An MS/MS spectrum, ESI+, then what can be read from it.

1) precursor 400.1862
70.0651/100 [C4H8N+] 72.0807/11 [C4H10N+] 120.0810/5 [C8H10N+] 127.0866/18 [C6H11N2O+]
136.0756/42 [C8H10NO+] 141.1022/7 [C7H13N2O+] 155.0814/12 [C7H11N2O2+] 169.0979/7 [C8H13N2O2+]
207.1136/6 [C11H15N2O2+] 226.1192/5 [C10H16N3O3+] 244.1288/12 [C10H18N3O4+]
Tentative composition C21H26N3O5+. This spectrum alone may not be enough to confirm it. The spectrum may be mixed. tR 6.1 min. Collision energy 50.
Possible structures for C21H25N3O5 [M+H]+ (probability): Ser-Phe-Phe, NC(CO)C(=O)NC(Cc1ccccc1)C(=O)NC(Cc1ccccc1)C(=O)O (48%) | none of these (52%)

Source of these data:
Sample origin: Escherichia coli
Instrument: Thermo Orbitrap Exploris 240
Strain: clinical isolate
Dose: 4x MIC
Time: 0 h
Material: culture supernatant
Project: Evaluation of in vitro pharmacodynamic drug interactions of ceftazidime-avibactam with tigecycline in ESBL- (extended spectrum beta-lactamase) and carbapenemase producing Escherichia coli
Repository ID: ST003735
